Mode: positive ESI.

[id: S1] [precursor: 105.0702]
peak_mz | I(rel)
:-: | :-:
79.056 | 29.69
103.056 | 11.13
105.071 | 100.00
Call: The ion is C8H9+. A better scan would help confirm this. Elutes at 11.7 min.

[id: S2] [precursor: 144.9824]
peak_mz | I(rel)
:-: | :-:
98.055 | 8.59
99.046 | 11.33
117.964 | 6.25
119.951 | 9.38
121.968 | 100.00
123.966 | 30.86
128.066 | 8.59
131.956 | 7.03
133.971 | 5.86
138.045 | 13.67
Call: Tentative composition C5H2N2NaS+. A better scan would help confirm this. Much of the strong signal is not assigned to this ion. Elutes at 11.8 min.

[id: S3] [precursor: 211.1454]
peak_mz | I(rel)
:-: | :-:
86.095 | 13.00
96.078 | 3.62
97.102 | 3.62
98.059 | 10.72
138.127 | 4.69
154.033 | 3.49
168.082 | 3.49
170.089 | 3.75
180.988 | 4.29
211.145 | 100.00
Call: Likely formula C11H18N2O2 ([M+H]+, ion C11H19N2O2+). Estimated probability 0.72. Elutes at 11.9 min.
Peaks:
- 86.095 C5H12N+
- 97.102 C7H13+
- 98.059 C5H8NO+
- 138.127 C9H16N+
- 211.145 C11H19N2O2+ precursor
Structure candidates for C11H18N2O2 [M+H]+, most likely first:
- 0.09 CCCCC1NC(=O)C2CCCN2C1=O
- 0.09 Cyclo(proline-leucine), CC(C)CC1NC(=O)C2CCCN2C1=O
- 0.82 none of these

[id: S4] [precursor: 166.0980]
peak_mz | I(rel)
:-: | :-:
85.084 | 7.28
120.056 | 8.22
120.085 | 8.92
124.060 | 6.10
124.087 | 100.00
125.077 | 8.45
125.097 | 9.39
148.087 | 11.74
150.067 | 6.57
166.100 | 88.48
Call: Tentative formulas, best first: C8H12N3O+, score 0.74. The first would be C8H11N3O as [M+H]+. If C8H12N3O+: fragments: 150.067 C7H8N3O+, 148.087 C8H10N3+, 124.087 C6H10N3+, 120.056 C6H6N3+. Losses from the precursor: H2O to 148.087, C2H2O to 124.087. Elutes at 12.0 min.

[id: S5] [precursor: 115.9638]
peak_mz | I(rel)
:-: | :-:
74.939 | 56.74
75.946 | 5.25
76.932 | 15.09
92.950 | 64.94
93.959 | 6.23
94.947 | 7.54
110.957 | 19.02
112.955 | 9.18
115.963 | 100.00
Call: Reads as inorganic or metal-containing ion. Estimated probability 0.80. Elutes at 12.0 min.

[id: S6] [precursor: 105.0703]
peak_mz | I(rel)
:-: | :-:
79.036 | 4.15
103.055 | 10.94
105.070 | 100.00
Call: The ion is C8H9+. Elutes at 12.2 min.

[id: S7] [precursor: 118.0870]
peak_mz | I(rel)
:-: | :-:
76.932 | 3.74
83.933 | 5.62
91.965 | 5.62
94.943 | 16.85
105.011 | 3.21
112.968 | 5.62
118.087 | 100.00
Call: The ion is C5H12NO2+. A better scan would help confirm this. Elutes at 12.2 min.

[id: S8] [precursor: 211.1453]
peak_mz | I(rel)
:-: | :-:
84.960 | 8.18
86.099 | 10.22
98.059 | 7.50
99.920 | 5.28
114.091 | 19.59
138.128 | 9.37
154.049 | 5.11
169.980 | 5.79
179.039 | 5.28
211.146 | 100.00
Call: Tentatively Cyclo(proline-leucine), CC(C)CC1NC(=O)C2CCCN2C1=O or a related isomer (C11H18N2O2, [M+H]+). Elutes at 12.5 min.

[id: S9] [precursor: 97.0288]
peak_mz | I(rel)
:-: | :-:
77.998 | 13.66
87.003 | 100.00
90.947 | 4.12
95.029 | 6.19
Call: Tentative composition C5H5O2+. A better scan would help confirm this. Elutes at 12.5 min.

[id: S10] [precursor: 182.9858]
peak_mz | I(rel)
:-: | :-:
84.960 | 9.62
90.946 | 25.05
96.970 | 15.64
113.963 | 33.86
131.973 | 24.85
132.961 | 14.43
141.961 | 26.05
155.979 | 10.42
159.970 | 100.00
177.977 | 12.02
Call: Reads as inorganic or metal-containing ion. A better scan would help confirm this. Estimated probability 0.78. Elutes at 12.5 min.

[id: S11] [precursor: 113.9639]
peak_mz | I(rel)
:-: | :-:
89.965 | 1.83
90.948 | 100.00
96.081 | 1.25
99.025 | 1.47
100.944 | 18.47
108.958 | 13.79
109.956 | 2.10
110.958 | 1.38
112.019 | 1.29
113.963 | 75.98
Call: Probably not a sample metabolite as such: iron adduct ion, FeC2H4NO+. Estimated probability 0.96. Elutes at 12.6 min.

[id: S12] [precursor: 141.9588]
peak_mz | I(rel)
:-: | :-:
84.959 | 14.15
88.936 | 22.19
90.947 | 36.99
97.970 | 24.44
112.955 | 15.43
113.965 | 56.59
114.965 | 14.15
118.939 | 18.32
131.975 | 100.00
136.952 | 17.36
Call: Reads as inorganic or metal-containing ion. Estimated probability 0.80. Elutes at 12.7 min.

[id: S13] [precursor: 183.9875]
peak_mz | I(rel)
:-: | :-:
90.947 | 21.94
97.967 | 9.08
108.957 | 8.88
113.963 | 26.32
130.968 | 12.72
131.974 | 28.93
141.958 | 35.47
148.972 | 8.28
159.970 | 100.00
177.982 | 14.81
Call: Reads as inorganic or metal-containing ion. Estimated probability 0.80. Elutes at 12.7 min.

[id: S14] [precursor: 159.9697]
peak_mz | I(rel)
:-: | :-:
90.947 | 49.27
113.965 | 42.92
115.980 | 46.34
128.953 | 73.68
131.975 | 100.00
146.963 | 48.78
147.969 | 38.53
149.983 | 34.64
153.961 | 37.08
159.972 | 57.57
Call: Reads as inorganic or metal-containing ion. Estimated probability 0.80. Elutes at 12.7 min.

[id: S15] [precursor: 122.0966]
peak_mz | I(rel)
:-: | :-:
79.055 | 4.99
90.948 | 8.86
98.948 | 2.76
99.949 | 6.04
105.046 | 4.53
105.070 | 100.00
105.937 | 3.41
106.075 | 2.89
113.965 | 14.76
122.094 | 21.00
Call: The ion is C8H12N+. A better scan would help confirm this. Estimated probability 0.96. Elutes at 12.7 min.
Peaks:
- 79.055 C6H7+
- 105.070 C8H9+

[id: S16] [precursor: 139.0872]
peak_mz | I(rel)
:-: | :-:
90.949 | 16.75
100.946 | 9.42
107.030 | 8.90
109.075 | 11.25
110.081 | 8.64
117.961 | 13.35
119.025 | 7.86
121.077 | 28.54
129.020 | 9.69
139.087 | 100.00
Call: The ion is C7H11N2O+. A better scan would help confirm this. Elutes at 12.7 min.

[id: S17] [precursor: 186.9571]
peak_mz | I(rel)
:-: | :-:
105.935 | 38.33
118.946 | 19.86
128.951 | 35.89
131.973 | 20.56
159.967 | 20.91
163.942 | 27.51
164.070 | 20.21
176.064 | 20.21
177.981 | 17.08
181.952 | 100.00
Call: Reads as inorganic or metal-containing ion. A better scan would help confirm this. Estimated probability 0.78. Elutes at 12.8 min.

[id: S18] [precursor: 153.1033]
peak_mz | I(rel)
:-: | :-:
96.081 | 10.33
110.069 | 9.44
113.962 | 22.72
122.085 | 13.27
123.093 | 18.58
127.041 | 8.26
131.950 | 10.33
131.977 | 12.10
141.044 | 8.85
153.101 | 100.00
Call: Tentative composition C8H13N2O+. A better scan would help confirm this. Elutes at 12.9 min.

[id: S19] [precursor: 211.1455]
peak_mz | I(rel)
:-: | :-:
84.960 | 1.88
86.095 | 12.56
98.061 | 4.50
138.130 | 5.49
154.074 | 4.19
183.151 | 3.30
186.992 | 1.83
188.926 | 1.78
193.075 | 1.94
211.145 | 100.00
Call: Tentatively Cyclo(proline-leucine), CC(C)CC1NC(=O)C2CCCN2C1=O or a related isomer (C11H18N2O2, [M+H]+). Estimated probability 0.57. Elutes at 13.0 min.
Peaks:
- 86.095 C5H12N+
- 98.061 C5H8NO+
- 211.145 C11H19N2O2+ precursor
Structure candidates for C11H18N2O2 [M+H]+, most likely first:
- 0.57 Cyclo(proline-leucine), CC(C)CC1NC(=O)C2CCCN2C1=O
- 0.43 none of these

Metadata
Source given for the study: Escherichia coli
Acquired on: maXis 4G
Run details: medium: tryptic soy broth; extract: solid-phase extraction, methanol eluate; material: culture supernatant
Data set: AMG Bloom Attack
